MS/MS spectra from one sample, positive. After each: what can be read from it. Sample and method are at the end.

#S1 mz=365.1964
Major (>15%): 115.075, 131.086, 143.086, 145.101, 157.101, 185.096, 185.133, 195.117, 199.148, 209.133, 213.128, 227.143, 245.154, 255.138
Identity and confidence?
C20H29O6+; most likely C20H28O6 as [M+H]+. No structure assigned. Estimated probability 0.88. tR 474 s.
Peak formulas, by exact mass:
  255.138: C17H19O2+ (C3H10O4 lost)
  245.154: C16H21O2+ (C4H8O4 lost)
  227.143: C16H19O+ (C4H10O5 lost)
  213.128: C15H17O+ (C5H12O5 lost)
  199.148: C15H19+ (C5H10O6 lost)
  195.117: C15H15+ (C5H14O6 lost)
  185.133: C14H17+ (C6H12O6 lost)
  185.096: C13H13O+ (C7H16O5 lost)
  157.101: C12H13+
  143.086: C11H11+
  115.075: C6H11O2+

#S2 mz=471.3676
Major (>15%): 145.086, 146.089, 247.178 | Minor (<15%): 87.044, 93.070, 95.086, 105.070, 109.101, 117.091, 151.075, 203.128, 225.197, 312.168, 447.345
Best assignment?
Tentative composition C26H48N4NaO2+. Estimated probability 0.72. tR 509 s.
Peak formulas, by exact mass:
  247.178: C13H24N2NaO+
  225.197: C13H25N2O+
  109.101: C8H13+
  87.044: C4H7O2+

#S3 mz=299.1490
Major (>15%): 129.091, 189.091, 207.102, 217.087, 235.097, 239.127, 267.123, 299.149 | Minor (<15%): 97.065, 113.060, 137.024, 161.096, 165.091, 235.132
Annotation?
C15H23O6+; most likely C15H22O6 as [M+H]+. No structure assigned. Estimated probability 0.89. tR 458 s.
Peak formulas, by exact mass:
  299.149: precursor
  267.123: C14H19O5+ (CH4O lost)
  239.127: C13H19O4+ (C2H4O2 lost)
  235.097: C13H15O4+ (C2H8O2 lost)
  217.087: C13H13O3+ (C2H10O3 lost)
  207.102: C12H15O3+ (C3H8O3 lost)
  189.091: C12H13O2+ (C3H10O4 lost)
  165.091: C10H13O2+ (C5H10O4 lost)
  161.096: C11H13O+ (C4H10O5 lost)
  137.024: C7H5O3+ (C8H18O3 lost)
  129.091: C7H13O2+ (C8H10O4 lost)
  113.060: C6H9O2+ (C9H14O4 lost)
  97.065: C6H9O+

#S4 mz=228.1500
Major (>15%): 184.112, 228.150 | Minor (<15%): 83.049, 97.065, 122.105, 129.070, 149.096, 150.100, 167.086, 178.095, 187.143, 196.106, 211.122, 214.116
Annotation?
Tentative composition C14H18N3+. Estimated probability 0.85. tR 470 s.
Peak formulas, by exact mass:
  228.150: precursor
  211.122: C14H15N2+ (NH3 lost)
  184.112: C13H14N+ (CH4N2 lost)
  167.086: C13H11+ (CH7N3 lost)
  129.070: C10H9+ (C4H9N3 lost)

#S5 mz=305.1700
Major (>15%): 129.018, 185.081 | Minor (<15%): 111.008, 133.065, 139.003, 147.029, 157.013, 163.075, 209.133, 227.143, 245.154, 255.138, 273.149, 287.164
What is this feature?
Small ions: 129.018 C5H5O4+. tR 515 s.

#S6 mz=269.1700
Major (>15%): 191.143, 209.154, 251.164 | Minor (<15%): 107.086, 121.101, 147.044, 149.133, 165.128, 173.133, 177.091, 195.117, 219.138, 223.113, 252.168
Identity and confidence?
Small ions: 165.128 C11H17O+, 149.133 C11H17+, 107.086 C8H11+. tR 494 s.

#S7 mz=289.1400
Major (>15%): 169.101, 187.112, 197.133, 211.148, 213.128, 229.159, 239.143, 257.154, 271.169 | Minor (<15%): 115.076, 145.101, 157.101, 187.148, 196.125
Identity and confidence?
Small ions: 115.076 C6H11O2+. tR 463 s.

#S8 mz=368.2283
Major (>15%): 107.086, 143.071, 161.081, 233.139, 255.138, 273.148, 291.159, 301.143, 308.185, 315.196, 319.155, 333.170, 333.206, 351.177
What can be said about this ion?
Tentative composition C16H34NO8+. Another ion of the same compound would help confirm this. Estimated probability 0.78. tR 472 s.
Peak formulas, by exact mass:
  233.139: C11H21O5+ (C5H13NO3 lost)
  161.081: C7H13O4+
  143.071: C7H11O3+
  107.086: C8H11+

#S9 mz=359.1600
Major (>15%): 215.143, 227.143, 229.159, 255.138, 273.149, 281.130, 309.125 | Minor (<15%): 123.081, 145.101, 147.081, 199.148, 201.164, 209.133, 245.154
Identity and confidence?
Small ions: 123.081 C8H11O+. tR 512 s.

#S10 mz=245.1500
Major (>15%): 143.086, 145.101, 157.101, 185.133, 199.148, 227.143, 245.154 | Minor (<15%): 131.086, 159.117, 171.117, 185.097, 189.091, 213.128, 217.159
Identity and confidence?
Not annotated. tR 476 s.

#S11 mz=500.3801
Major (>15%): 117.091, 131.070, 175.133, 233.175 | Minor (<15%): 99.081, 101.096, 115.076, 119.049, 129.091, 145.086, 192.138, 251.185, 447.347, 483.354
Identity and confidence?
[M+NH4]+ of C24H50O9, probably PPG (8), CC(O)COC(C)COC(C)COC(C)COC(C)COC(C)COC(C)COC(C)CO. Class: Organooxygen compounds. Estimated probability 0.74. tR 465 s.
Candidates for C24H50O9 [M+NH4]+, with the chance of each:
  PPG (8), CC(O)COC(C)COC(C)COC(C)COC(C)COC(C)COC(C)COC(C)CO: 74%
  OCCCOCCCOCCCOCCCOCCCOCCCOCCCOCCCO: 5%
  CC(O)COC(C)COC(C)COC(C)COCC(C)OCC(C)OCC(C)OCC(C)O: 4%
  something else: 17%
Peak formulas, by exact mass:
  483.354: C24H51O9+ (NH3 lost)
  233.175: C12H25O4+
  192.138: C12H18NO+
  175.133: C9H19O3+
  131.070: C6H11O3+
  129.091: C7H13O2+
  117.091: C6H13O2+
  115.076: C6H11O2+
  101.096: C6H13O+
  99.081: C6H11O+

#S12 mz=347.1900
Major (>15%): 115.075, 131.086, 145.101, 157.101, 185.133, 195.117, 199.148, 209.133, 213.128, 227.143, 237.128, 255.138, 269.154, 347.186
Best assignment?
Reads as calcium adduct ion (CaC16H34NO2Cl+). Estimated probability 0.53. tR 474 s.

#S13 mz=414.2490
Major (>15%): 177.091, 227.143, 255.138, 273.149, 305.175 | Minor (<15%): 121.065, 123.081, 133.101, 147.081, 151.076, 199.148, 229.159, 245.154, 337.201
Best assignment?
C21H36NO7+; most likely C21H32O7 as [M+NH4]+. No structure assigned. Much of the strong signal is not assigned to this ion. tR 500 s.

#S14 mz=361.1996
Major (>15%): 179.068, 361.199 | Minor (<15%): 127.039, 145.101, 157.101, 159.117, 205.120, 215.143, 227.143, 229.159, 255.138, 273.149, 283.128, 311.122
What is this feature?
Small ions: 159.117 C12H15+, 157.101 C12H13+, 127.039 C6H7O3+. tR 510 s.

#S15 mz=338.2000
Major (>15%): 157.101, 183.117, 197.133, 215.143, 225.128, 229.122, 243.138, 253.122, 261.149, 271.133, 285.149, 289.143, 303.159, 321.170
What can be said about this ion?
Reads as calcium adduct ion (CaC17H32NO3+). Estimated probability 0.54. tR 484 s.

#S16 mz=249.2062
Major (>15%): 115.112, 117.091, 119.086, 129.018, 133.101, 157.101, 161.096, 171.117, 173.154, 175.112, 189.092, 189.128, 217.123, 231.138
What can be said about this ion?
C13H29O4+; most likely C13H28O4 as [M+H]+. No structure assigned. tR 483 s.

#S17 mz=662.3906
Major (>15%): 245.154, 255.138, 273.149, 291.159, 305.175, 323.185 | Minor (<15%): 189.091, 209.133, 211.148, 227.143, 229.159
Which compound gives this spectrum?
Tentative composition C36H56NO10+. Estimated probability 0.55. tR 486 s.
Peak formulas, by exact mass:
  323.185: C18H27O5+
  305.175: C18H25O4+
  291.159: C17H23O4+
  273.149: C17H21O3+
  255.138: C17H19O2+
  245.154: C16H21O2+
  227.143: C16H19O+

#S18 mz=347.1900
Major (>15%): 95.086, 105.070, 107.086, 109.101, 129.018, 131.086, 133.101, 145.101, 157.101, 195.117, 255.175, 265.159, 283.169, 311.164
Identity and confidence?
Small ions: 157.101 C12H13+, 133.101 C10H13+, 129.018 C5H5O4+, 109.101 C8H13+, 107.086 C8H11+, 105.070 C8H9+, 95.086 C7H11+. tR 508 s.

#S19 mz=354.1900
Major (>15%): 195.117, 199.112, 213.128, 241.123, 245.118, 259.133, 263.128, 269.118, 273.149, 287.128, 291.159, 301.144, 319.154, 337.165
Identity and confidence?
Reads as calcium adduct ion (CaC18H34O2S+). Estimated probability 0.63. tR 460 s.

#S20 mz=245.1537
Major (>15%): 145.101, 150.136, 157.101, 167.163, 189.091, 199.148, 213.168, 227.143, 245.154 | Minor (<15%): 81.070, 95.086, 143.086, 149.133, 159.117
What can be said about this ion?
Tentative composition C16H21O2+. Estimated probability 0.84. tR 496 s.
Peak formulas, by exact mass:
  245.154: precursor
  227.143: C16H19O+ (H2O lost)
  199.148: C15H19+ (CH2O2 lost)
  189.091: C12H13O2+ (C4H8 lost)
  159.117: C12H15+ (C4H6O2 lost)
  157.101: C12H13+ (C4H8O2 lost)
  149.133: C11H17+ (C5H4O2 lost)
  143.086: C11H11+ (C5H10O2 lost)
  95.086: C7H11+ (C9H10O2 lost)
  81.070: C6H9+ (C10H12O2 lost)

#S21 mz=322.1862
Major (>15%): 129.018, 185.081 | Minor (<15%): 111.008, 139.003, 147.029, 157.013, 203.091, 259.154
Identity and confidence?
Tentatively 1,3-Dibutyl citrate, CCCCOC(=O)CC(O)(CC(=O)OCCCC)C(=O)O or a related isomer (C14H24O7, [M+NH4]+). Class: Carboxylic acids and derivatives. Estimated probability 0.51. tR 513 s.
Candidates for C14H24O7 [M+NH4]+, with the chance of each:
  1,3-Dibutyl citrate, CCCCOC(=O)CC(O)(CC(=O)OCCCC)C(=O)O: 28%
  5-butoxy-3-butoxycarbonyl-3-hydroxy-5-oxopentanoic acid, CCCCOC(=O)CC(O)(CC(=O)O)C(=O)OCCCC: 9%
  something else: 63%
Peak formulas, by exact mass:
  259.154: C13H23O5+ (CH5NO2 lost)
  203.091: C9H15O5+ (C5H13NO2 lost)
  157.013: C6H5O5+ (C8H23NO2 lost)
  129.018: C5H5O4+ (C9H23NO3 lost)
  111.008: C5H3O3+

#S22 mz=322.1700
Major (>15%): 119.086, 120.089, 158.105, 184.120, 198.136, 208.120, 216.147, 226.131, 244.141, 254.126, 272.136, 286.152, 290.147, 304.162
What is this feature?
Small ions: 119.086 C9H11+. tR 477 s.

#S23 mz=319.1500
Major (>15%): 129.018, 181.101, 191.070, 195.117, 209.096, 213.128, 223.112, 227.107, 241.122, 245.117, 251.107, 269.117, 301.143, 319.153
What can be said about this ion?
Reads as calcium adduct ion (CaC13H29NO3S+). Estimated probability 0.68. tR 482 s.

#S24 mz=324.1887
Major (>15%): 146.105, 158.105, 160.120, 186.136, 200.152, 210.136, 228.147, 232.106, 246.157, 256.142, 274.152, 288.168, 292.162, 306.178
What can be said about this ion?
Tentative composition C18H27O5+. What was isolated is the M+1 isotope of that ion. tR 479 s.

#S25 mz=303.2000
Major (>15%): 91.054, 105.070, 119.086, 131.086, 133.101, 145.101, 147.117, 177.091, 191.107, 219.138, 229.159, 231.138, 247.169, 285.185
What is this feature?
Reads as calcium adduct ion (CaC18H31O+). Estimated probability 0.53. tR 504 s.

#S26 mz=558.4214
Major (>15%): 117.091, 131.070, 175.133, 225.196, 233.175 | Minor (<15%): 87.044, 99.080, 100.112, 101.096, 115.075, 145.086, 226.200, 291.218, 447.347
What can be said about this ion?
[M+NH4]+ of C27H56O10; best candidate, uncertain: PPG (9), CC(O)COC(C)COC(C)COC(C)COC(C)COC(C)COC(C)COC(C)COC(C)CO. Class: Organooxygen compounds. Estimated probability 0.64. tR 508 s.
Candidates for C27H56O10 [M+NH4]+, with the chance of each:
  PPG (9), CC(O)COC(C)COC(C)COC(C)COC(C)COC(C)COC(C)COC(C)COC(C)CO: 64%
  something else: 36%
Peak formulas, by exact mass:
  233.175: C12H25O4+
  175.133: C9H19O3+
  131.070: C6H11O3+
  117.091: C6H13O2+
  115.075: C6H11O2+
  99.080: C6H11O+
  87.044: C4H7O2+

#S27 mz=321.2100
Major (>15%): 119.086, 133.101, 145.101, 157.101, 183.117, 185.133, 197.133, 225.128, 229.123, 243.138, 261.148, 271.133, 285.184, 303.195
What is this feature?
Small ions: 157.101 C12H13+, 133.101 C10H13+, 119.086 C9H11+. tR 497 s.

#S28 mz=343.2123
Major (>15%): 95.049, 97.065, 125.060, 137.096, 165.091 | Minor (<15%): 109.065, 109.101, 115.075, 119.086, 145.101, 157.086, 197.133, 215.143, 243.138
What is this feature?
C18H31O6+; most likely C18H30O6 as [M+H]+. No structure assigned. Estimated probability 0.89. tR 463 s.
Peak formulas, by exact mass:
  243.138: C16H19O2+ (C2H12O4 lost)
  215.143: C15H19O+ (C3H12O5 lost)
  197.133: C15H17+ (C3H14O6 lost)
  165.091: C10H13O2+ (C8H18O4 lost)
  157.086: C8H13O3+ (C10H18O3 lost)
  137.096: C9H13O+
  125.060: C7H9O2+
  119.086: C9H11+
  115.075: C6H11O2+
  109.101: C8H13+
  109.065: C7H9O+
  97.065: C6H9O+
  95.049: C6H7O+

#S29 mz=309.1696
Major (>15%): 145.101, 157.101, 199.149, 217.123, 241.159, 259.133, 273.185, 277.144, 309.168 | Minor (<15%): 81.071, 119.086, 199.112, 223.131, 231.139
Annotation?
Tentative composition C17H25O5+. Estimated probability 0.88. tR 499 s.
Candidates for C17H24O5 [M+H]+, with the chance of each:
  COC(=O)C1CC2C(=O)C(C)(C)CC23C(CC(=O)O)CCC13: 6%
  COC(=O)CCC12C(=O)CC(C)CC1CC1OC(=O)CCC12: 5%
  CCC1CC2(CC)OC(=CC(=O)OC)C3(CC)OC(=O)C1C23: 3%
  something else: 86%
Peak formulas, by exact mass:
  309.168: precursor
  277.144: C16H21O4+ (CH4O lost)
  259.133: C16H19O3+ (CH6O2 lost)
  231.139: C15H19O2+ (C2H6O3 lost)
  217.123: C14H17O2+ (C3H8O3 lost)
  199.149: C15H19+ (C2H6O5 lost)
  199.112: C14H15O+ (C3H10O4 lost)
  157.101: C12H13+ (C5H12O5 lost)
  119.086: C9H11+ (C8H14O5 lost)

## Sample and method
Source given for the study: environmental samples
MS platform: Q Exactive
Sample: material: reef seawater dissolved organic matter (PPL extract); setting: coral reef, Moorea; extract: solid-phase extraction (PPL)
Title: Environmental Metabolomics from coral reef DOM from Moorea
